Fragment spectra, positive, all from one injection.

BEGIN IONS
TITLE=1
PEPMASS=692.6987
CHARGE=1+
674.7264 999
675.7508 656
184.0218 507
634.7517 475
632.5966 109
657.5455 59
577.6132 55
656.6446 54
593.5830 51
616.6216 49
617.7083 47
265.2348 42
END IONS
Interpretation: Reads as inorganic or metal-containing ion. Confidence 0.65. It comes off at 66.0 min.

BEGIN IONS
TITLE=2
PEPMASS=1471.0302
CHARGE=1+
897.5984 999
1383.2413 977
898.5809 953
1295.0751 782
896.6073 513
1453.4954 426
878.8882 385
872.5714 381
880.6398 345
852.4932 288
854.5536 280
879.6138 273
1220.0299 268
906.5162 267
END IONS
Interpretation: Tentative composition C81H150NO17P2+. Some main peaks are unassigned, so the spectrum may be mixed. It comes off at 66.0 min.

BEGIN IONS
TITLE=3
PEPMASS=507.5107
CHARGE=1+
453.4667 999 C30H61O2+
95.0853 265 C7H11+
97.1010 240 C7H13+
454.4707 230
109.1011 226 C8H13+
123.1168 153 C9H15+
111.1167 145 C8H15+
139.1118 94 C9H15O+
153.1275 88 C10H17O+
149.1326 78 C11H17+
137.1326 74 C10H17+
268.3002 74
296.3314 71
167.1430 70 C11H19O+
END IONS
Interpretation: Tentative composition C34H67O2+. Confidence 0.52. It comes off at 65.8 min.

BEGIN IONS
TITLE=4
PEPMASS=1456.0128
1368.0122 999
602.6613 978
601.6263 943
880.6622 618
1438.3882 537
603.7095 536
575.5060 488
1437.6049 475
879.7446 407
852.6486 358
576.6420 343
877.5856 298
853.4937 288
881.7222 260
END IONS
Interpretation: Tentative composition C81H149O17P2+. This ion alone may not settle the call. Some main peaks are unassigned, so the spectrum may be mixed. It comes off at 66.3 min.

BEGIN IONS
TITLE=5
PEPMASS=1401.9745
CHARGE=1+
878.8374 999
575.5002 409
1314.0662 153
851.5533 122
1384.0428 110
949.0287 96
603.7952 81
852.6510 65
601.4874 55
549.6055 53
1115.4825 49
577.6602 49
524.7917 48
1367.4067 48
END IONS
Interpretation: Tentative composition C77H143O17P2+. This ion alone may not settle the call. Some main peaks are unassigned, so the spectrum may be mixed. It comes off at 65.8 min.

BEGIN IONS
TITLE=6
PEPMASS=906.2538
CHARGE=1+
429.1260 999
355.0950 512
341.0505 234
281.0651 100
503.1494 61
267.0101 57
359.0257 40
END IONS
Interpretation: Reads as siloxane background ion. A better scan would help confirm this. Confidence 0.93. It comes off at 66.3 min.

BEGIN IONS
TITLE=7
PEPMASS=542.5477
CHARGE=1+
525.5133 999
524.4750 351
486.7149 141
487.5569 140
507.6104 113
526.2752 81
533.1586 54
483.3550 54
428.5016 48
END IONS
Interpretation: Tentative composition C34H72NO3+. It comes off at 65.9 min.

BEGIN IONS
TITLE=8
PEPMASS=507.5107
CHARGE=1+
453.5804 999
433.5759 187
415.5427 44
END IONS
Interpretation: Tentative composition C34H67O2+. A better scan would help confirm this. It comes off at 65.8 min.

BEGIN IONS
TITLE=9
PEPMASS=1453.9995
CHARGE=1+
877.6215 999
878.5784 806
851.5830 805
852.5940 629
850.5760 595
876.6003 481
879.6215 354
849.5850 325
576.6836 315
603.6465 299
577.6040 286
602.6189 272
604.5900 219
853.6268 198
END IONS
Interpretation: Tentative composition C81H147O17P2+. This ion alone may not settle the call. Some main peaks are unassigned, so the spectrum may be mixed. It comes off at 66.1 min.

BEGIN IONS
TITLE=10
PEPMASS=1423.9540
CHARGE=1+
274.9688 999 C3H10NaO9P2+
575.5029 611
576.5063 161
256.9585 124 C3H8NaO8P2+
549.4872 84
601.5187 84
603.5339 60
547.4714 60
265.2523 51 C18H33O+
95.0852 43 C7H11+
849.4644 41
END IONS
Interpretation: Tentatively the lipid CL 68:4 (C77H142O17P2, [M+Na]+). Confidence 0.52. It comes off at 65.9 min.

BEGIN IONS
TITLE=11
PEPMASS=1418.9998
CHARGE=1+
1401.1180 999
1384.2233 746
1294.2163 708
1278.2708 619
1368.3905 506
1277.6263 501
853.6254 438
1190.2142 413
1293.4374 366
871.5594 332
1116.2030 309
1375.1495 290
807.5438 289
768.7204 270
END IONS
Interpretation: Tentative composition C77H146NO17P2+. A better scan would help confirm this. Some main peaks are unassigned, so the spectrum may be mixed. It comes off at 66.1 min.

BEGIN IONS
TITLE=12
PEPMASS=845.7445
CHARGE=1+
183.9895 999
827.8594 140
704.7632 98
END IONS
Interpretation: Tentative composition C49H102N2O6P+. A better scan would help confirm this. It comes off at 66.5 min.

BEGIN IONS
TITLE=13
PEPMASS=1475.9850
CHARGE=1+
274.9688 999 C3H10NaO9P2+
601.5189 849
256.9587 121 C3H8NaO8P2+
95.0852 57 C7H11+
599.5049 56
265.2513 55 C18H33O+
603.5367 52
875.4832 48
END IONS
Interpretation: Tentative composition C81H146NaO17P2+. Likely class: Glycerophospholipids. Confidence 0.71. It comes off at 66.1 min.

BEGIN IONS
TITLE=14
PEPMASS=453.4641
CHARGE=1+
103.0749 999 C5H11O2+
97.1007 781 C7H13+
135.1165 683 C10H15+
95.0850 584 C7H11+
149.1322 550 C11H17+
121.1009 539 C9H13+
139.1115 507 C9H15O+
125.0958 493 C8H13O+
453.4658 462 C30H61O2+ (precursor)
117.0907 451 C6H13O2+
109.1008 433 C8H13+
163.1479 408 C12H19+
153.1272 373 C10H17O+
107.0851 353 C8H11+
END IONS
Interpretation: Tentatively methyl nonacosanoate, CCCCCCCCCCCCCCCCCCCCCCCCCCCCC(=O)OC or a related isomer (C30H60O2, [M+H]+). Likely class: Fatty Acyls. Confidence 0.51. It comes off at 65.9 min.
Chance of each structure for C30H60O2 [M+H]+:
- methyl nonacosanoate, CCCCCCCCCCCCCCCCCCCCCCCCCCCCC(=O)OC, p=37%
- ethyl octacosanoate, CCCCCCCCCCCCCCCCCCCCCCCCCCCC(=O)OCC, p=6%
- Octyl docosanoate, CCCCCCCCCCCCCCCCCCCCCC(=O)OCCCCCCCC, p=4%
- none of these, p=53%

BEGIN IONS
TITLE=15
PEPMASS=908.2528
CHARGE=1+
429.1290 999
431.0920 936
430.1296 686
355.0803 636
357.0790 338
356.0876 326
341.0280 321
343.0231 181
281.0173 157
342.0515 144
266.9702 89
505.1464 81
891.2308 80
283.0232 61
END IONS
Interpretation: Reads as siloxane background ion. A better scan would help confirm this. Confidence 0.93. It comes off at 66.3 min.

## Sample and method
Species: Homo sapiens
Instrument: LTQ Orbitrap Velos
Sample metadata: material: Calu-3 2B4 cells; treatment: mock infection; method: lipidomics, positive mode; time: 18 hours
Study: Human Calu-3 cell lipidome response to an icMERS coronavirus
